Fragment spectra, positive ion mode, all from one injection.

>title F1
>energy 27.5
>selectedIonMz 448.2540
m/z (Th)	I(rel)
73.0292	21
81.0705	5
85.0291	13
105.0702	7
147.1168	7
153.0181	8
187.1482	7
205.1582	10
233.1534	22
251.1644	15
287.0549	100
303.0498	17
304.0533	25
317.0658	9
Ion C21H38NO9+, likely [M+NH4]+ of C21H34O9; structure open. Some main peaks are unassigned, so the spectrum may be mixed.

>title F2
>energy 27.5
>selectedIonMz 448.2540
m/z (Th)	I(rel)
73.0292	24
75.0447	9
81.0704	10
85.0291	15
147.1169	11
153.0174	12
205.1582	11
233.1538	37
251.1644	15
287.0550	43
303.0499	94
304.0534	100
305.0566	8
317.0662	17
Ion C21H38NO9+, likely [M+NH4]+ of C21H34O9; structure open. Some main peaks are unassigned, so the spectrum may be mixed.

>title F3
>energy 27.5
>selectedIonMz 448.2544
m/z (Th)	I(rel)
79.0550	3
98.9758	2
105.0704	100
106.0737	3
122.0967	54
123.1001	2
Low-mass fragments fit 122.0967 C8H12N+, 105.0704 C8H9+. No confident formula. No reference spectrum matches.

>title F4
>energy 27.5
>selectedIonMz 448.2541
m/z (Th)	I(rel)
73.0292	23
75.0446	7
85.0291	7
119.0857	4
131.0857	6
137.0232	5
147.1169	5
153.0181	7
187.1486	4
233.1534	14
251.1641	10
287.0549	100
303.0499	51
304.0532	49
Ion C21H38NO9+, likely [M+NH4]+ of C21H34O9; structure open. Some main peaks are unassigned, so the spectrum may be mixed.

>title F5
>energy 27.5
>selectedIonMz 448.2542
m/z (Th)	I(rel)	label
73.0292	29	C3H5O2+
81.0705	20	C6H9+
95.0861	20	C7H11+
131.0857	16	C10H11+
147.1167	13	C11H15+
177.1637	24	C13H21+
187.1481	17	C14H19+
205.1587	21	C14H21O+
233.1536	25	C15H21O2+
251.1643	32	C15H23O3+
287.0549	100
303.0495	33
304.0531	67
317.0651	13
Ion C21H38NO9+, likely [M+NH4]+ of C21H34O9; structure open. Estimated probability 0.96.

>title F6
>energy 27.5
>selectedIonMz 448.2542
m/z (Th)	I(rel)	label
81.0706	43	C6H9+
95.0861	44	C7H11+
105.0703	28	C8H9+
119.0859	28	C9H11+
131.0859	30	C10H11+
147.1166	29	C11H15+
177.1638	54	C13H21+
187.1482	30	C14H19+
205.1585	41	C14H21O+
233.1538	46	C15H21O2+
251.1644	56	C15H23O3+
287.0549	63
303.0497	41
304.0532	100
Ion C21H38NO9+, likely [M+NH4]+ of C21H34O9; structure open. Estimated probability 0.94.

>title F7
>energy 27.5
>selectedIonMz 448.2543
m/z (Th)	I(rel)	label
71.0500	8	C4H7O+
73.0292	10	C3H5O2+
85.0291	11	C4H5O2+
107.0859	12	C8H11+
119.0860	8	C9H11+
127.0392	100	C6H7O3+
153.0184	6	C7H5O4+
179.0343	4	C9H7O4+
233.1540	5	C15H21O2+
287.0550	37
288.0583	9
303.0499	43
304.0532	21
317.0654	15
Ion C21H38NO9+, likely [M+NH4]+ of C21H34O9; structure open. Estimated probability 0.81.

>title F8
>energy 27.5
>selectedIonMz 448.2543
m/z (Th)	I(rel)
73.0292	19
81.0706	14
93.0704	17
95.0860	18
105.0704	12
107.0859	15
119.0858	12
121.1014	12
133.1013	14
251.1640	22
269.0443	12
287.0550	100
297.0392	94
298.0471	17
Low-mass fragments fit 133.1013 C10H13+, 121.1014 C9H13+, 119.0858 C9H11+, 107.0859 C8H11+, 105.0704 C8H9+, 95.0860 C7H11+, 93.0704 C7H9+. No confident formula. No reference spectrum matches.

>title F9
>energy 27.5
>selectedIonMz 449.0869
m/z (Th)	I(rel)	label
73.0292	6	C3H5O2+
123.0444	7	C7H7O2+
197.0600	2
213.0547	10	C13H9O3+
241.0495	7	C14H9O4+
242.0574	4
269.0444	12	C15H9O5+
270.0522	9
287.0550	32	C15H11O6+
297.0392	100	C16H9O6+
298.0462	26
309.0403	2
327.0497	9	C17H11O7+
449.0868	80	C24H17O9+ (precursor)
[M+H]+ of C24H16O9, probably Mururin A, O=c1cc2oc3cc4c(c5oc(O)cc(c2cc1O)c35)CC(O)C(c1ccc(O)c(O)c1)O4. Class: Flavonoids. Estimated probability 0.75.
Candidates for C24H16O9 [M+H]+, with the chance of each: Mururin A, O=c1cc2oc3cc4c(c5oc(O)cc(c2cc1O)c35)CC(O)C(c1ccc(O)c(O)c1)O4 (75%); other (25%)

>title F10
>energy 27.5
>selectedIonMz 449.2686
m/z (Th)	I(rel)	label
55.0551	47	C4H7+
83.0498	67	C5H7O+
93.0705	15	C7H9+
95.0860	25	C7H11+
105.0703	16	C8H9+
107.0858	12	C8H11+
119.0858	16	C9H11+
145.1012	12	C11H13+
157.1013	12	C12H13+
185.0964	14	C13H13O+
237.1273	14	C17H17O+
291.1743	14	C21H23O+
431.2566	100
432.2603	14
The ion is C29H37O4+. Estimated probability 0.98.

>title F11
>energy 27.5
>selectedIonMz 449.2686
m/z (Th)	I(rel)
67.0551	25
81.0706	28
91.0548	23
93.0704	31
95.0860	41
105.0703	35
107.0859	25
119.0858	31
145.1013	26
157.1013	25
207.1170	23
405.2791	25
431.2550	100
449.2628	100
Neutral losses: CO2 to 405.2791. Low-mass fragments fit 157.1013 C12H13+, 145.1013 C11H13+, 119.0858 C9H11+, 107.0859 C8H11+, 105.0703 C8H9+, 95.0860 C7H11+, 93.0704 C7H9+, 91.0548 C7H7+. Often a marker: 91.0548 (benzyl or tropylium); isomers are possible. No confident formula. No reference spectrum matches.

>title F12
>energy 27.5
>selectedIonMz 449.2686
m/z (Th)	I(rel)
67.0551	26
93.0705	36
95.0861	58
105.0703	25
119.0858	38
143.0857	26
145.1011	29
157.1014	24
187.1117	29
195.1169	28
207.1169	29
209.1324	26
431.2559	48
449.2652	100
Low-mass fragments fit 157.1014 C12H13+, 145.1011 C11H13+, 143.0857 C11H11+, 119.0858 C9H11+, 105.0703 C8H9+, 95.0861 C7H11+, 93.0705 C7H9+. No confident formula. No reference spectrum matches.

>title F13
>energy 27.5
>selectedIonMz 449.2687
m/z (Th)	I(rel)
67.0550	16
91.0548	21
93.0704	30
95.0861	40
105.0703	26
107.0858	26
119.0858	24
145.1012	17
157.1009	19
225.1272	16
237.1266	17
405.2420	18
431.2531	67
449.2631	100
Low-mass fragments fit 157.1009 C12H13+, 145.1012 C11H13+, 119.0858 C9H11+, 107.0858 C8H11+, 105.0703 C8H9+, 95.0861 C7H11+, 93.0704 C7H9+, 91.0548 C7H7+. Often a marker: 91.0548 (benzyl or tropylium); isomers are possible. No confident formula. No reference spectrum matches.

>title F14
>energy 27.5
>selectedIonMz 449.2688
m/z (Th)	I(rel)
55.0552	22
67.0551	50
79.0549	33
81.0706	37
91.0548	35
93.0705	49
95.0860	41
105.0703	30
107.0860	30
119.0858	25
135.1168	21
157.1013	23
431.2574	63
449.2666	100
Low-mass fragments fit 157.1013 C12H13+, 135.1168 C10H15+, 119.0858 C9H11+, 107.0860 C8H11+, 105.0703 C8H9+, 95.0860 C7H11+, 93.0705 C7H9+, 91.0548 C7H7+. Often a marker: 91.0548 (benzyl or tropylium); isomers are possible. No confident formula. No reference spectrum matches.

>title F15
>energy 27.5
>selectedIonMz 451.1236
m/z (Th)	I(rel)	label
91.0548	15	C7H7+
95.0497	9	C6H7O+
97.0290	10	C5H5O2+
97.0654	12	C6H9O+
119.0494	28	C8H7O+
125.0236	25	C6H5O3+
143.0340	16	C6H7O4+
147.0441	100	C9H7O2+
161.0599	8	C10H9O2+
163.0392	10	C9H7O3+
189.0909	13	C12H13O2+
213.0913	14	C14H13O2+
231.1015	9	C14H15O3+
259.0966	28	C15H15O4+
Tentatively O=C(C=Cc1ccc(O)cc1)OCC1OC(Oc2c(CO)occc2=O)C(O)C(O)C1O or a related isomer (C21H22O11, [M+H]+). Estimated probability 0.50.

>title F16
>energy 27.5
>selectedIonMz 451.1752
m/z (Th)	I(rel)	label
55.0551	79	C4H7+
83.0498	100	C5H7O+
263.0706	6	C17H11O3+
293.0804	6	C18H13O4+
305.0808	4	C19H13O4+
321.0758	25	C19H13O5+
325.1075	6	C19H17O5+
336.0991	17	C20H16O5+•
337.1057	5
351.1227	52	C21H19O5+
352.1269	6
353.1018	7	C20H17O6+ (loss of C6H10O)
368.1249	5
451.1759	15	C26H27O7+ (precursor)
Ion C26H27O7+, likely [M+H]+ of C26H26O7; structure open. Estimated probability 0.83.

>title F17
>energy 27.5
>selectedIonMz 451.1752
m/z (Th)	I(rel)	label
55.0551	86	C4H7+
83.0498	100	C5H7O+
95.0860	8	C7H11+
107.0859	8	C8H11+
263.0703	8	C17H11O3+
293.1163	11
305.0805	11	C19H13O4+
319.0966	10	C20H15O4+
320.1041	15	C20H16O4+•
321.0742	10
321.1110	13
351.1226	35	C21H19O5+
433.3161	9
451.1780	8	C26H27O7+ (precursor)
Ion C26H27O7+, likely [M+H]+ of C26H26O7; structure open. Estimated probability 0.79.

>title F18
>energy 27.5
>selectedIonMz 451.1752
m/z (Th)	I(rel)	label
55.0551	79	C4H7+
83.0498	100	C5H7O+
263.0706	6	C17H11O3+
293.0804	6	C18H13O4+
305.0808	4	C19H13O4+
321.0758	25	C19H13O5+
325.1075	6	C19H17O5+
336.0991	17	C20H16O5+•
337.1057	5
351.1227	52	C21H19O5+
352.1269	6
353.1018	7	C20H17O6+ (loss of C6H10O)
368.1249	5
451.1759	15	C26H27O7+ (precursor)
Ion C26H27O7+, likely [M+H]+ of C26H26O7; structure open. Estimated probability 0.83.

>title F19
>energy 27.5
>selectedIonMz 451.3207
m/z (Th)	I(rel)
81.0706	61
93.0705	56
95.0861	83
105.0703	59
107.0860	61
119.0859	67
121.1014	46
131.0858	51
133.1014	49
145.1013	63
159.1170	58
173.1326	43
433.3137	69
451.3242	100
Low-mass fragments fit 173.1326 C13H17+, 159.1170 C12H15+, 145.1013 C11H13+, 133.1014 C10H13+, 131.0858 C10H11+, 121.1014 C9H13+, 119.0859 C9H11+, 107.0860 C8H11+, 105.0703 C8H9+, 95.0861 C7H11+, 93.0705 C7H9+. No confident formula. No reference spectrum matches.

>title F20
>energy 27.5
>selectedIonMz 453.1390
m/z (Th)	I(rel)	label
69.0343	6	C4H5O+
85.0290	19	C4H5O2+
97.0290	6	C5H5O2+
123.0443	53	C7H7O2+
127.0391	4
139.0390	100	C7H7O3+
145.0495	4	C6H9O4+
147.0442	16	C9H7O2+
151.0386	5	C8H7O3+
163.0391	7	C9H7O3+
165.0547	14	C9H9O3+
205.0493	5	C11H9O4+
273.0752	5	C15H13O5+
291.0864	21	C15H15O6+
Tentatively Catechin 7-O-glucopyranoside, OCC1OC(Oc2cc(O)c3c(c2)OC(c2ccc(O)c(O)c2)C(O)C3)C(O)C(O)C1O or a related isomer (C21H24O11, [M+H]+). Class: Flavonoids. Estimated probability 0.52.
Candidates for C21H24O11 [M+H]+, with the chance of each: Catechin 7-O-glucopyranoside, OCC1OC(Oc2cc(O)c3c(c2)OC(c2ccc(O)c(O)c2)C(O)C3)C(O)C(O)C1O (9%); Catechin-5-O-glucoside, OCC1OC(Oc2cc(O)cc3c2CC(O)C(c2ccc(O)c(O)c2)O3)C(O)C(O)C1O (5%); other (86%)

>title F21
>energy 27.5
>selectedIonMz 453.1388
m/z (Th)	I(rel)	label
55.0551	10	C4H7+
69.9970	9
81.0705	7	C6H9+
83.0861	8	C6H11+
89.0392	12	C7H5+
100.1127	26
117.0340	26	C8H5O+
145.0285	57	C9H5O2+
149.0596	9	C9H9O2+
177.0547	100	C10H9O3+
182.1537	12
209.1651	9
210.1488	10
435.3322	9
Ion C21H25O11+, likely [M+H]+ of C21H24O11; structure open. Estimated probability 0.85.

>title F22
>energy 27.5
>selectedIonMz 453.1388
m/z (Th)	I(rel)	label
55.0551	10	C4H7+
69.9970	9
81.0705	7	C6H9+
83.0861	8	C6H11+
89.0392	12	C7H5+
100.1127	26
117.0340	26	C8H5O+
145.0285	57	C9H5O2+
149.0596	9	C9H9O2+
177.0547	100	C10H9O3+
182.1537	12
209.1651	9
210.1488	10
435.3322	9
Ion C21H25O11+, likely [M+H]+ of C21H24O11; structure open. Estimated probability 0.85.

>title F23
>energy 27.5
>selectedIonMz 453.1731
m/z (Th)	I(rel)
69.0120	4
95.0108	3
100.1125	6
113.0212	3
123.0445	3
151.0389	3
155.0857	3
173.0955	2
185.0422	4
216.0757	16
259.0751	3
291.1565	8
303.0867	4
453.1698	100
Low-mass fragments fit 155.0857 C12H11+, 123.0445 C7H7O2+, 100.1125 C6H14N+. No confident formula. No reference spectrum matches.

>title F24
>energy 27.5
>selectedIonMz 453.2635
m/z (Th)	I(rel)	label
93.0704	33	C7H9+
95.0861	58	C7H11+
105.0703	30	C8H9+
119.0858	31	C9H11+
143.0857	34	C11H11+
157.1013	32	C12H13+
183.1169	29	C14H15+
195.1169	31	C15H15+
209.1324	30	C16H17+
295.1692	40	C20H23O2+
391.2257	41
417.2421	85	C28H33O3+ (loss of 2 H2O)
435.2520	100
453.2636	40	C28H37O5+ (precursor)
The ion is C28H37O5+. Estimated probability 0.99.

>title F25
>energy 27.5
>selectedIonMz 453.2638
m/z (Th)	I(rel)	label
93.0705	47	C7H9+
95.0861	73	C7H11+
143.0856	44	C11H11+
145.1012	47	C11H13+
157.1013	53	C12H13+
169.1012	45	C13H13+
171.1169	43	C13H15+
183.1169	44	C14H15+
195.1167	44	C15H15+
295.1690	53	C20H23O2+
391.2254	51
417.2419	93	C28H33O3+ (loss of 2 H2O)
435.2520	100
453.2581	45
The ion is C28H37O5+. Estimated probability 0.99.

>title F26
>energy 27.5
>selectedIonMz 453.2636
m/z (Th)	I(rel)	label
67.0551	36	C5H7+
81.0706	36	C6H9+
83.0499	35	C5H7O+
91.0548	39	C7H7+
93.0705	45	C7H9+
95.0860	71	C7H11+
105.0703	54	C8H9+
107.0859	47	C8H11+
119.0859	45	C9H11+
195.1171	37	C15H15+
197.0963	59	C14H13O+
223.1118	100	C16H15O+
417.2406	57
435.2461	60
Tentative composition C28H37O5+. Estimated probability 0.76.

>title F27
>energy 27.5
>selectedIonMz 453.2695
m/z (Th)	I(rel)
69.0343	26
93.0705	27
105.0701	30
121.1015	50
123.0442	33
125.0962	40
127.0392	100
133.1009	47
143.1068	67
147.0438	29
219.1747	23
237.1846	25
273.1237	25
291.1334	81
Low-mass fragments fit 143.1068 C8H15O2+, 127.0392 C6H7O3+, 125.0962 C8H13O+, 123.0442 C7H7O2+, 121.1015 C9H13+, 105.0701 C8H9+, 93.0705 C7H9+. No confident formula. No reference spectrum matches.

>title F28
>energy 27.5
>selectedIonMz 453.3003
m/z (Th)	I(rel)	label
67.0551	40	C5H7+
81.0706	54	C6H9+
93.0704	59	C7H9+
95.0861	85	C7H11+
105.0703	66	C8H9+
107.0860	66	C8H11+
119.0858	68	C9H11+
121.1014	40	C9H13+
123.0807	46	C8H11O+
133.1013	44	C10H13+
145.1012	53	C11H13+
157.1012	54	C12H13+
159.1168	50	C12H15+
435.2861	100
The ion is C29H41O4+. Estimated probability 0.98.

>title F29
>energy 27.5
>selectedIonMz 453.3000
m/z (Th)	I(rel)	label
81.0705	28	C6H9+
91.0548	24	C7H7+
93.0704	28	C7H9+
95.0861	50	C7H11+
105.0703	41	C8H9+
107.0859	31	C8H11+
119.0859	39	C9H11+
131.0857	23	C10H11+
133.1013	27	C10H13+
145.1013	31	C11H13+
147.1169	24	C11H15+
159.1169	28	C12H15+
161.1327	49	C12H17+
435.2863	100
The ion is C29H41O4+. Estimated probability 0.98.

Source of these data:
Study organism: Schisandra chinensis
Mass spectrometer: Q Exactive
Dataset: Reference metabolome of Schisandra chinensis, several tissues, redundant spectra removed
